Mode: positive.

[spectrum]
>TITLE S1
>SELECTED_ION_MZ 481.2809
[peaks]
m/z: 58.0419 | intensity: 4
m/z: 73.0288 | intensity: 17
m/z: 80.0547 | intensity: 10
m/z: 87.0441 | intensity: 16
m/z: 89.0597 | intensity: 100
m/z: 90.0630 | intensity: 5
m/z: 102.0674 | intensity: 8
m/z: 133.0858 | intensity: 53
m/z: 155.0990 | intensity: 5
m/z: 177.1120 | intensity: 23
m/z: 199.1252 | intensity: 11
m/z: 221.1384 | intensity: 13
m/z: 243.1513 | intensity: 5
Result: Fragments with one fitting formula: 133.0858 C6H13O3+, 89.0597 C4H9O2+, 87.0441 C4H7O2+, 73.0288 C3H5O2+. Commonly read as 133.0858 (polyethylene glycol unit), 89.0597 (polyethylene glycol unit), though other structures fit. The spectrum may be mixed. Retention 511 s. CE 30.

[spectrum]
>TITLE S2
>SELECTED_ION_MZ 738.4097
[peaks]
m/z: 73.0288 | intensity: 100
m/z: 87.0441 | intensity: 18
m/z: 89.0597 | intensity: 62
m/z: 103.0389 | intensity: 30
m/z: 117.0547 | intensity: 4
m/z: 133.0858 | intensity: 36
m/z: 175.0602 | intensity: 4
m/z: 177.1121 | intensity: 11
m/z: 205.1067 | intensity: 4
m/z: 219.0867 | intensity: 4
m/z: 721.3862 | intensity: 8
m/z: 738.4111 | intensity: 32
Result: C31H64NO18+; most likely C31H60O18 as [M+NH4]+. No structure assigned. Likely class: Carboxylic acids and derivatives. Retention 517 s. CE 30.
Chance of each structure for C31H60O18 [M+NH4]+: 21% COC(=O)COCCOCCOCCOCCOCCOCCOCCOCCOCCOCCOCCOCCOCCOCC(=O)O | 6% O=COCCOCCOCCOCCOCCOCCOCCOCCOCCOCCOCCOCCOCCOCCOCC(=O)O (in silico) | 73% other
Peak assignments: 73.0288: C3H5O2+ | 87.0441: C4H7O2+ | 89.0597: C4H9O2+ | 103.0389: C4H7O3+ | 117.0547: C5H9O3+ | 133.0858: C6H13O3+ | 175.0602: C7H11O5+ | 177.1121: C8H17O4+ | 205.1067: C9H17O5+ | 219.0867: C9H15O6+ | 721.3862: C31H61O18+ | 738.4111: C31H64NO18+ (precursor)

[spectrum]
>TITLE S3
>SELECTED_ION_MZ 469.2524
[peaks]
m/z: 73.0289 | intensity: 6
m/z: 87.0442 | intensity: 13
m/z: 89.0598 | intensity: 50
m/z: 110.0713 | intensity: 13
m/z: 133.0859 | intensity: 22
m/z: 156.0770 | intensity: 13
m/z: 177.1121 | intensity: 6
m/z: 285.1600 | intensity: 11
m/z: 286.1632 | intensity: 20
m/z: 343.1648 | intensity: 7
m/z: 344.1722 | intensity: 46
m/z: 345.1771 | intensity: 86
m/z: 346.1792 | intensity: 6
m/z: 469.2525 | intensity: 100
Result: Fragments with one fitting formula: 156.0770 C6H10N3O2+, 133.0859 C6H13O3+, 110.0713 C5H8N3+, 89.0598 C4H9O2+, 87.0442 C4H7O2+, 73.0289 C3H5O2+. Commonly read as 133.0859 (polyethylene glycol unit), 89.0598 (polyethylene glycol unit), though other structures fit. Retention 518 s. CE 30.

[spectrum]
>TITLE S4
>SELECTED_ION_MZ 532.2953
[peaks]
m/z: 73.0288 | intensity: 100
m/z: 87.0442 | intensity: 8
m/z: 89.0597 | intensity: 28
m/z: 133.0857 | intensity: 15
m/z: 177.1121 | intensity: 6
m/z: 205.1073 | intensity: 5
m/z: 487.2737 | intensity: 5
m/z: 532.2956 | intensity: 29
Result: C22H46NO13+; most likely C22H42O13 as [M+NH4]+. No structure assigned. Likely class: Carboxylic acids and derivatives. Retention 516 s. CE 30.
Chance of each structure for C22H42O13 [M+NH4]+: 18% O=C(O)CCOCCOCCOCCOCCOCCOCCOCCOCCOCCC(=O)O | 9% O=COCCOCCOCCOCCOCCOCCOCCOCCOCCOCCOC=O (in silico) | 3% O=CC(=O)OCCOCCOCCOCCOCCOCCOCCOCCOCCOCCO (in silico) | 70% other
Peak assignments: 73.0288: C3H5O2+ | 87.0442: C4H7O2+ | 89.0597: C4H9O2+ | 133.0857: C6H13O3+ | 177.1121: C8H17O4+ | 205.1073: C9H17O5+ | 487.2737: C21H43O12+ | 532.2956: C22H46NO13+ (precursor)

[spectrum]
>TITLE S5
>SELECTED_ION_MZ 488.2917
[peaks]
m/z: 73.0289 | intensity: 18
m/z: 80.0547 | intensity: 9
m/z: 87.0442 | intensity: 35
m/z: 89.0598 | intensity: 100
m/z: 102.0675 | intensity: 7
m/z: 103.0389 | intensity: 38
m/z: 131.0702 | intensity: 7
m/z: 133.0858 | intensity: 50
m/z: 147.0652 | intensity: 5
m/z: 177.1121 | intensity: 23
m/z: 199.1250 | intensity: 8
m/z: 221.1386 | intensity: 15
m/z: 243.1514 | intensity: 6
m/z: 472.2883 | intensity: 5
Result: Fragments with one fitting formula: 147.0652 C6H11O4+, 133.0858 C6H13O3+, 131.0702 C6H11O3+, 103.0389 C4H7O3+, 89.0598 C4H9O2+, 87.0442 C4H7O2+, 73.0289 C3H5O2+. Commonly read as 133.0858 (polyethylene glycol unit), 89.0598 (polyethylene glycol unit), though other structures fit. The spectrum may be mixed. Retention 514 s. CE 30.

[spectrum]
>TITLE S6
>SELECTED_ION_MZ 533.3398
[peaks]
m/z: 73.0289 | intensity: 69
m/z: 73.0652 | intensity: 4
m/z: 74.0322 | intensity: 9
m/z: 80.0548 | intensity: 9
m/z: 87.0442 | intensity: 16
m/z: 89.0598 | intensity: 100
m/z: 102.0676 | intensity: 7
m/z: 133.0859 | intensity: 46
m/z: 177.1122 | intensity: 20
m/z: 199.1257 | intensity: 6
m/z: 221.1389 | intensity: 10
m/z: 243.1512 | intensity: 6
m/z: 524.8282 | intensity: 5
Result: Reads as multiply charged ion. Another ion of the same compound would help confirm this. Retention 519 s. CE 30.

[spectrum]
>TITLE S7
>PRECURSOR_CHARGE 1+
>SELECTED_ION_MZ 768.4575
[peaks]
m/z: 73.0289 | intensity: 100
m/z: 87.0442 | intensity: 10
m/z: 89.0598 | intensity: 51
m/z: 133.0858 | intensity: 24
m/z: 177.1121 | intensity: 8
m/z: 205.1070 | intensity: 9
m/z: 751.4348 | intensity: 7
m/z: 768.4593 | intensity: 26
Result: C33H70NO18+; most likely C33H66O18 as [M+NH4]+. No structure assigned. Retention 517 s. CE 30.
Chance of each structure for C33H66O18 [M+NH4]+: 20% O=C(O)CCOCCOCCOCCOCCOCCOCCOCCOCCOCCOCCOCCOCCOCCOCCOCCO | 11% COC(=O)COCCOCCOCCOCCOCCOCCOCCOCCOCCOCCOCCOCCOCCOCCOCCO | 9% O=COCCOCCOCCOCCOCCOCCOCCOCCOCCOCCOCCOCCOCCOCCOCCOCCO (in silico) | 60% other
Peak assignments: 73.0289: C3H5O2+ | 87.0442: C4H7O2+ | 89.0598: C4H9O2+ | 133.0858: C6H13O3+ | 177.1121: C8H17O4+ | 205.1070: C9H17O5+ | 751.4348: C33H67O18+ | 768.4593: C33H70NO18+ (precursor)

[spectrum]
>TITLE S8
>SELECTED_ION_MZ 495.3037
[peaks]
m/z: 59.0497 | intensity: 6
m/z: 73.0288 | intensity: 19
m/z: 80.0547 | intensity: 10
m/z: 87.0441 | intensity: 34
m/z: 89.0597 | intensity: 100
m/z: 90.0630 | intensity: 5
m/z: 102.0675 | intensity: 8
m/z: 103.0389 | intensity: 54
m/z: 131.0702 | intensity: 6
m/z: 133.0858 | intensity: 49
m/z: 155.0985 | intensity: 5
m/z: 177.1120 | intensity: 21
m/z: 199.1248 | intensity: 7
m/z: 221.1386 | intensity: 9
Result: Fragments with one fitting formula: 133.0858 C6H13O3+, 131.0702 C6H11O3+, 103.0389 C4H7O3+, 89.0597 C4H9O2+, 87.0441 C4H7O2+, 73.0288 C3H5O2+, 59.0497 C3H7O+. Commonly read as 133.0858 (polyethylene glycol unit), 89.0597 (polyethylene glycol unit), though other structures fit. The spectrum may be mixed. Retention 520 s. CE 30.

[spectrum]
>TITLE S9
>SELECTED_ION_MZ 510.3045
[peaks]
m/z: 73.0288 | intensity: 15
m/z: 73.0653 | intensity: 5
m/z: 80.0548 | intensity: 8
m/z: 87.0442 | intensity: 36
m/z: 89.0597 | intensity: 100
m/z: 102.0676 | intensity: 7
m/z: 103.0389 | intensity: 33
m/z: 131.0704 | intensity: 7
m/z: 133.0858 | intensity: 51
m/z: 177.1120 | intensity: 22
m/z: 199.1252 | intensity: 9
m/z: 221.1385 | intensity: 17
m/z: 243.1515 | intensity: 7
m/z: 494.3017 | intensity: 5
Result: Fragments with one fitting formula: 133.0858 C6H13O3+, 131.0704 C6H11O3+, 103.0389 C4H7O3+, 89.0597 C4H9O2+, 87.0442 C4H7O2+, 73.0653 C4H9O+, 73.0288 C3H5O2+. Commonly read as 133.0858 (polyethylene glycol unit), 89.0597 (polyethylene glycol unit), though other structures fit. The spectrum may be mixed. Retention 521 s. CE 30.

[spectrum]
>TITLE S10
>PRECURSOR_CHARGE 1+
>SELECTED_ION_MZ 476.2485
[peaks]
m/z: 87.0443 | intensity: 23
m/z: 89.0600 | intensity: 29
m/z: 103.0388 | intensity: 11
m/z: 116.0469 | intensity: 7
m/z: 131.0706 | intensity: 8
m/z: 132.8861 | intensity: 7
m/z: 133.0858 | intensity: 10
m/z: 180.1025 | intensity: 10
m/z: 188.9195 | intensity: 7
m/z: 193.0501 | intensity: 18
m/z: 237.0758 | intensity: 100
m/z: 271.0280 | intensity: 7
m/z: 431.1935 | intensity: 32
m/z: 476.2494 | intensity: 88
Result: C22H38NO10+; most likely C22H34O10 as [M+NH4]+. No structure assigned. Retention 518 s. CE 30.
Peak assignments: 87.0443: C4H7O2+ | 89.0600: C4H9O2+ | 103.0388: C4H7O3+ | 131.0706: C6H11O3+ | 133.0858: C6H13O3+ | 180.1025: C10H14NO2+ | 193.0501: C10H9O4+ | 237.0758: C12H13O5+ | 476.2494: C22H38NO10+ (precursor)

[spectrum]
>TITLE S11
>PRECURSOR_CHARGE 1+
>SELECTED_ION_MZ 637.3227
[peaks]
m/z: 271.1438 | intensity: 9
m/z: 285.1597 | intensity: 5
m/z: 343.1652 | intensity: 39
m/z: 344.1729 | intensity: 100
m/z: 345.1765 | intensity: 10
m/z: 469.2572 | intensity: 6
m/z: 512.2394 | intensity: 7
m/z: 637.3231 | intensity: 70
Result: Ion formula probably C34H45N4O8+. Another ion of the same compound would help confirm this. Retention 512 s. CE 30.
Peak assignments: 271.1438: C16H19N2O2+ | 285.1597: C17H21N2O2+ | 343.1652: C19H23N2O4+ | 344.1729: C19H24N2O4+• | 512.2394: C27H34N3O7+ | 637.3231: C34H45N4O8+ (precursor)

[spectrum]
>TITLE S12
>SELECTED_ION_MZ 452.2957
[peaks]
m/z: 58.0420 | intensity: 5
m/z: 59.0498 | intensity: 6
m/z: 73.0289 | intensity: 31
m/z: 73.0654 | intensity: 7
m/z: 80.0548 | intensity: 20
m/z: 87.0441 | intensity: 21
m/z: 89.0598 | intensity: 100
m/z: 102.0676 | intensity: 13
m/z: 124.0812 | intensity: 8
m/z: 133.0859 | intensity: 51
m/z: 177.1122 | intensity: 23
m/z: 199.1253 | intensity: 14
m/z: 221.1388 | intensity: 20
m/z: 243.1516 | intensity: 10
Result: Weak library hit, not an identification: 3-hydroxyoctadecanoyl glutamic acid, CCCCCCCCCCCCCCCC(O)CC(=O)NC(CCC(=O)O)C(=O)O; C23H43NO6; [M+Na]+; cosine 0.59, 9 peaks. Ranked ion formulas (unconfirmed): C20H42N3O8+ (score 0.45, explains 69%). Fragments with one fitting formula: 133.0859 C6H13O3+, 89.0598 C4H9O2+, 87.0441 C4H7O2+, 73.0654 C4H9O+, 73.0289 C3H5O2+. Commonly read as 133.0859 (polyethylene glycol unit), 89.0598 (polyethylene glycol unit), though other structures fit. Retention 519 s. CE 30.

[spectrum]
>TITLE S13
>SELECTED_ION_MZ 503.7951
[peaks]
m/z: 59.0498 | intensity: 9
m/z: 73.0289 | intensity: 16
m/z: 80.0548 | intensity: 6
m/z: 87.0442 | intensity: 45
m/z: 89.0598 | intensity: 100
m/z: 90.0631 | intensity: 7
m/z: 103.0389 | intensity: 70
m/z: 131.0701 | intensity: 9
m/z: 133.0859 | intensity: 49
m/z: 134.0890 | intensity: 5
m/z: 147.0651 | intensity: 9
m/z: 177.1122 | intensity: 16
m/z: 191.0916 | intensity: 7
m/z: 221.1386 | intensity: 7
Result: Fragments with one fitting formula: 133.0859 C6H13O3+, 131.0701 C6H11O3+, 103.0389 C4H7O3+, 89.0598 C4H9O2+, 87.0442 C4H7O2+, 73.0289 C3H5O2+, 59.0498 C3H7O+. Commonly read as 133.0859 (polyethylene glycol unit), 89.0598 (polyethylene glycol unit), though other structures fit. The spectrum may be mixed. Retention 521 s. CE 30.

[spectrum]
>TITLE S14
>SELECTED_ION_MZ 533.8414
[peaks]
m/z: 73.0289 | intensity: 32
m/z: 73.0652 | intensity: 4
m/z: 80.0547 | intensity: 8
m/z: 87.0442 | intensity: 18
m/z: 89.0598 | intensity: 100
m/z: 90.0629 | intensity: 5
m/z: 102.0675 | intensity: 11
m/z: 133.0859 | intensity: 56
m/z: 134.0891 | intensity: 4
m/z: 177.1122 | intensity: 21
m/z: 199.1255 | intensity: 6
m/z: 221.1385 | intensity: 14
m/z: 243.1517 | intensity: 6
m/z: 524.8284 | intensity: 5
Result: Fragments with one fitting formula: 133.0859 C6H13O3+, 89.0598 C4H9O2+, 87.0442 C4H7O2+, 73.0289 C3H5O2+. Commonly read as 133.0859 (polyethylene glycol unit), 89.0598 (polyethylene glycol unit), though other structures fit. The spectrum may be mixed. Retention 520 s. CE 30.

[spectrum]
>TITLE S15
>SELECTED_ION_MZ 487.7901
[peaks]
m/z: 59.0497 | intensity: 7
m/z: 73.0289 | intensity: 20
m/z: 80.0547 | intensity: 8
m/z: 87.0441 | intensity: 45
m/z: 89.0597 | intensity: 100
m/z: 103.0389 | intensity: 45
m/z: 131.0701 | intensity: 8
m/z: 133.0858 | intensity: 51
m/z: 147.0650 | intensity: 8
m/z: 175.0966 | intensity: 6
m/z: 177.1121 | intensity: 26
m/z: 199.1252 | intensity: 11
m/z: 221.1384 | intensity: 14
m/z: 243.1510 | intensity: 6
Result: Fragments with one fitting formula: 133.0858 C6H13O3+, 131.0701 C6H11O3+, 103.0389 C4H7O3+, 89.0597 C4H9O2+, 87.0441 C4H7O2+, 73.0289 C3H5O2+, 59.0497 C3H7O+. Commonly read as 133.0858 (polyethylene glycol unit), 89.0597 (polyethylene glycol unit), though other structures fit. Retention 512 s. CE 30.

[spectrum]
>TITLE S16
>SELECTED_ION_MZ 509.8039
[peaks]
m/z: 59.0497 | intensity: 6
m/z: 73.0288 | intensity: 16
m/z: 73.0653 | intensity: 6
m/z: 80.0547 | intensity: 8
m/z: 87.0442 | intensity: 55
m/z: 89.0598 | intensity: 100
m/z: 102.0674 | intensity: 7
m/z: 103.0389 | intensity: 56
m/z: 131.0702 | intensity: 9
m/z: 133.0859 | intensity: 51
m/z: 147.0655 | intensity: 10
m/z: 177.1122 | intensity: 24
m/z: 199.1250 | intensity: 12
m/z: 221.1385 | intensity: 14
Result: Fragments with one fitting formula: 133.0859 C6H13O3+, 131.0702 C6H11O3+, 103.0389 C4H7O3+, 89.0598 C4H9O2+, 87.0442 C4H7O2+, 73.0653 C4H9O+, 73.0288 C3H5O2+, 59.0497 C3H7O+. Commonly read as 133.0859 (polyethylene glycol unit), 89.0598 (polyethylene glycol unit), though other structures fit. Retention 519 s. CE 30.

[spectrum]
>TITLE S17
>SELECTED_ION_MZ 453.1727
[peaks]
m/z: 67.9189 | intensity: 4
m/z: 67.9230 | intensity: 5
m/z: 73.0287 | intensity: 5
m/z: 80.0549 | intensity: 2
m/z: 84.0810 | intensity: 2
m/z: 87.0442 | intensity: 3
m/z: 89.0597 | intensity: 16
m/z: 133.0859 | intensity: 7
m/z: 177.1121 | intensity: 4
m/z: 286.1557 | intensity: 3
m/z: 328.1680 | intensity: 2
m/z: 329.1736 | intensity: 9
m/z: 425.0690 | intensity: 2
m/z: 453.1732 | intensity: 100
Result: Fragments with one fitting formula: 133.0859 C6H13O3+, 89.0597 C4H9O2+, 87.0442 C4H7O2+, 84.0810 C5H10N+, 73.0287 C3H5O2+. Commonly read as 133.0859 (polyethylene glycol unit), 89.0597 (polyethylene glycol unit), though other structures fit. Retention 520 s. CE 30.

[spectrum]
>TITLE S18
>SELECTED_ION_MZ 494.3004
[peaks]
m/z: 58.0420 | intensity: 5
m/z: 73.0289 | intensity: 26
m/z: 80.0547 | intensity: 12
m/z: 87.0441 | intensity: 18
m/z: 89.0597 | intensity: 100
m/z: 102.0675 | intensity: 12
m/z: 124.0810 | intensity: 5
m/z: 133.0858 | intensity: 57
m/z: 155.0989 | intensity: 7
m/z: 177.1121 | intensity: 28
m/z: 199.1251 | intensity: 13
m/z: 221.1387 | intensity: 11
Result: Reads as multiply charged ion. Another ion of the same compound would help confirm this. Retention 514 s. CE 30.

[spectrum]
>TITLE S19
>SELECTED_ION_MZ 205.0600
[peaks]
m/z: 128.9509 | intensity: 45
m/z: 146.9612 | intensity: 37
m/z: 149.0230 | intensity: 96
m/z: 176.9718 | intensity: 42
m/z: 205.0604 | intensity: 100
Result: Composition C6H15NaO4P+; not identified further. Another ion of the same compound would help confirm this. Retention 515 s. CE 30.

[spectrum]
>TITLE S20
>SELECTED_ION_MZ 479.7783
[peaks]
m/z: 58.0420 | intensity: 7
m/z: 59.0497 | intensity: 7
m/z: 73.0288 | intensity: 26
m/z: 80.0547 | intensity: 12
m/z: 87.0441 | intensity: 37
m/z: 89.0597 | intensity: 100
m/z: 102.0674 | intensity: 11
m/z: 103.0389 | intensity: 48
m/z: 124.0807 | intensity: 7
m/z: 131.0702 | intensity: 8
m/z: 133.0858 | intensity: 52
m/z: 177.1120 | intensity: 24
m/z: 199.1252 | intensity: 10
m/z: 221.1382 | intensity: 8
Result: Fragments with one fitting formula: 133.0858 C6H13O3+, 131.0702 C6H11O3+, 103.0389 C4H7O3+, 89.0597 C4H9O2+, 87.0441 C4H7O2+, 73.0288 C3H5O2+, 59.0497 C3H7O+. Commonly read as 133.0858 (polyethylene glycol unit), 89.0597 (polyethylene glycol unit), though other structures fit. The spectrum may be mixed. Retention 516 s. CE 30.

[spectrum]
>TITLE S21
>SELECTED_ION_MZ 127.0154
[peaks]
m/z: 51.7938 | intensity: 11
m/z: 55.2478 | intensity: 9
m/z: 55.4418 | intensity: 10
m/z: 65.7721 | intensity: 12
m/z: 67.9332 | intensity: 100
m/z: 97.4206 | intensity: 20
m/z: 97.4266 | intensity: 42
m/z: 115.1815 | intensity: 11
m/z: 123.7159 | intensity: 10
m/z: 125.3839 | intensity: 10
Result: Ion formula probably C2H8O4P+. This scan alone may not settle the call. Much of the strong signal is not assigned to this ion. Retention 512 s. CE 30.

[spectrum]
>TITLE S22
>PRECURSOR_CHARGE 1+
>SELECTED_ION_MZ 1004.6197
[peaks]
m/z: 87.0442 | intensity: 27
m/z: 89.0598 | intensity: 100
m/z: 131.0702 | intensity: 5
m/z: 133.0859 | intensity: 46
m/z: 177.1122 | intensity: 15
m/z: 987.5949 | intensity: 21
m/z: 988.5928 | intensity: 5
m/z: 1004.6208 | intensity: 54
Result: Likely OCCOCCOCCOCCOCCOCCOCCOCCOCCOCCOCCOCCOCCOCCOCCOCCOCCOCCOCCOCCOCCOCCO (C44H90O23, [M+NH4]+). Likely class: Organooxygen compounds. Retention 517 s. CE 30.
Chance of each structure for C44H90O23 [M+NH4]+: 73% OCCOCCOCCOCCOCCOCCOCCOCCOCCOCCOCCOCCOCCOCCOCCOCCOCCOCCOCCOCCOCCOCCO | 27% other
Peak assignments: 87.0442: C4H7O2+ | 89.0598: C4H9O2+ (piece *CCOCCO) | 131.0702: C6H11O3+ | 133.0859: C6H13O3+ (piece *CCOCCOCCO) | 177.1122: C8H17O4+ (piece *CCOCCOCCOCCO) | 987.5949: C44H91O23+ | 988.5928: C43H90NO23+ | 1004.6208: C44H94NO23+ (precursor)

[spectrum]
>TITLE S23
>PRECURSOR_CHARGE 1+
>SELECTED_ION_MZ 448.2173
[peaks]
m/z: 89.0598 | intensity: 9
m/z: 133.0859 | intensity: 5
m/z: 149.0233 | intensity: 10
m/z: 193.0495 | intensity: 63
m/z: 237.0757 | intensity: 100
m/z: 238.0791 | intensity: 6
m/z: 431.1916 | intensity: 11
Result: [M+NH4]+ of C20H30O10; a weak lead is O=C(OCCOCCOCCO)c1ccc(C(=O)OCCOCCOCCO)cc1 or something close to it. Likely class: Benzene and substituted derivatives. Retention 513 s. CE 30.
Chance of each structure for C20H30O10 [M+NH4]+: 18% O=C(OCCOCCOCCO)c1ccc(C(=O)OCCOCCOCCO)cc1 | 15% O=C(OCCOCCOCCO)c1ccccc1C(=O)OCCOCCOCCO | 67% other
Peak assignments: 89.0598: C4H9O2+ | 133.0859: C6H13O3+ | 149.0233: C8H5O3+ | 193.0495: C10H9O4+ | 237.0757: C12H13O5+ | 431.1916: C20H31O10+

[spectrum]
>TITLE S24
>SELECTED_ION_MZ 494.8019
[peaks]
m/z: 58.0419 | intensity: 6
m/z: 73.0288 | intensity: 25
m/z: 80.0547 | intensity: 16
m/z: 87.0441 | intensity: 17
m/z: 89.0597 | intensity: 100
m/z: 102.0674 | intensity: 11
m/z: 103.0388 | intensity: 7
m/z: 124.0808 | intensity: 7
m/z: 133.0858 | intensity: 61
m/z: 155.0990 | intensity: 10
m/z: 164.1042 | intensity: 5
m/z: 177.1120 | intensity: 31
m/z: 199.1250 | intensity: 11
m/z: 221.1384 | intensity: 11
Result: Fragments with one fitting formula: 133.0858 C6H13O3+, 103.0388 C4H7O3+, 89.0597 C4H9O2+, 87.0441 C4H7O2+, 73.0288 C3H5O2+. Commonly read as 133.0858 (polyethylene glycol unit), 89.0597 (polyethylene glycol unit), though other structures fit. The spectrum may be mixed. Retention 515 s. CE 30.

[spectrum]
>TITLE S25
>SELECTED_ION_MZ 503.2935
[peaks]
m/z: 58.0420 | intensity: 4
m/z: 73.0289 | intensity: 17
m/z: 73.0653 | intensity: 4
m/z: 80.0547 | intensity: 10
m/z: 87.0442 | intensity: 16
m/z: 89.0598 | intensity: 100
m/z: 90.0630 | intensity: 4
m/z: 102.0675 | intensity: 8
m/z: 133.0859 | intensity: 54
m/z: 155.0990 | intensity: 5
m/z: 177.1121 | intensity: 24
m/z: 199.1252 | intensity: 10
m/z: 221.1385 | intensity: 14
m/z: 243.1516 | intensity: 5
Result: Fragments with one fitting formula: 133.0859 C6H13O3+, 89.0598 C4H9O2+, 87.0442 C4H7O2+, 73.0289 C3H5O2+. Commonly read as 133.0859 (polyethylene glycol unit), 89.0598 (polyethylene glycol unit), though other structures fit. The spectrum may be mixed. Retention 518 s. CE 30.

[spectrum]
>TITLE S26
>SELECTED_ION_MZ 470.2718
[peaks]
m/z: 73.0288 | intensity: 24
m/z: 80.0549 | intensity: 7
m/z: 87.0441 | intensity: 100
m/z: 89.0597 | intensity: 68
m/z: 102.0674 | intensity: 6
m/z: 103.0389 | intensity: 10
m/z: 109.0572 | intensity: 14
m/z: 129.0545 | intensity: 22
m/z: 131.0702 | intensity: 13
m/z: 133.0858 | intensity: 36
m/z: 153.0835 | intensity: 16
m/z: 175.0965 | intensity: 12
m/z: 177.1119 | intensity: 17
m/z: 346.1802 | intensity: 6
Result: Fragments with one fitting formula: 133.0858 C6H13O3+, 131.0702 C6H11O3+, 129.0545 C6H9O3+, 103.0389 C4H7O3+, 89.0597 C4H9O2+, 87.0441 C4H7O2+, 73.0288 C3H5O2+. Commonly read as 133.0858 (polyethylene glycol unit), 89.0597 (polyethylene glycol unit), though other structures fit. Retention 513 s. CE 30.

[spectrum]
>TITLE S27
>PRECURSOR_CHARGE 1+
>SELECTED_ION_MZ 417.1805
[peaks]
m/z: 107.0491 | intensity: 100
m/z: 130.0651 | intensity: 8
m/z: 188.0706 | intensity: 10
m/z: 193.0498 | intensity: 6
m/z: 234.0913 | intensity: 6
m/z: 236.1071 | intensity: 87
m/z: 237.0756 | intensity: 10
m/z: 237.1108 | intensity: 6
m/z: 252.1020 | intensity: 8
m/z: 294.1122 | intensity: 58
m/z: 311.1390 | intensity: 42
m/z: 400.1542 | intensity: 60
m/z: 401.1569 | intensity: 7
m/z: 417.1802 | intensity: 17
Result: C25H25N2O4+; most likely C25H24N2O4 as [M+H]+. No structure assigned. Retention 511 s. CE 30.
Peak assignments: 107.0491: C7H7O+ | 130.0651: C9H8N+ | 188.0706: C11H10NO2+ | 193.0498: C10H9O4+ | 234.0913: C16H12NO+ | 236.1071: C16H14NO+ | 252.1020: C16H14NO2+ | 294.1122: C18H16NO3+ | 311.1390: C18H19N2O3+ | 400.1542: C25H22NO4+ | 417.1802: C25H25N2O4+ (precursor)

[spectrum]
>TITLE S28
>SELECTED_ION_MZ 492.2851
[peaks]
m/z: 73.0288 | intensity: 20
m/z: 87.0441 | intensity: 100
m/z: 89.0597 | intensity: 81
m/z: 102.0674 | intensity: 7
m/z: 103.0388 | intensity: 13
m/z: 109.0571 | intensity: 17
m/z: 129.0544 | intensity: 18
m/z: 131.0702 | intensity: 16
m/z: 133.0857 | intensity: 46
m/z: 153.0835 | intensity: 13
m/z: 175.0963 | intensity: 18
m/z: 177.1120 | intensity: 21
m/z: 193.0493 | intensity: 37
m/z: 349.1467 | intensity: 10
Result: Fragments with one fitting formula: 133.0857 C6H13O3+, 131.0702 C6H11O3+, 129.0544 C6H9O3+, 103.0388 C4H7O3+, 89.0597 C4H9O2+, 87.0441 C4H7O2+, 73.0288 C3H5O2+. Commonly read as 133.0857 (polyethylene glycol unit), 89.0597 (polyethylene glycol unit), though other structures fit. Retention 520 s. CE 30.

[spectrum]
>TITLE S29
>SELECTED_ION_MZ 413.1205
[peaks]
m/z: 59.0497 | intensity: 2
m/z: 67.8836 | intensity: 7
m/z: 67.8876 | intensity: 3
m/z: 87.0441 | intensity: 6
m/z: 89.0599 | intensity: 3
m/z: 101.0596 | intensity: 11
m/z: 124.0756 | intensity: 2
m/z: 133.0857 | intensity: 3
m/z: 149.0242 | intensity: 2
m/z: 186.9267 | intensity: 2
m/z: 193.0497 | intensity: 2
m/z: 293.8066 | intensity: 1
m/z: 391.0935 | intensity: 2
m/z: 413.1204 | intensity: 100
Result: Ion formula probably C20H22NaO8+. Retention 521 s. CE 30.
Peak assignments: 59.0497: C3H7O+ | 87.0441: C4H7O2+ | 89.0599: C4H9O2+ | 101.0596: C5H9O2+ | 133.0857: C6H13O3+ | 149.0242: C8H5O3+ | 193.0497: C10H9O4+ | 413.1204: C20H22NaO8+ (precursor)

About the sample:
Instrument: Thermo Scientific Q Exactive Plus
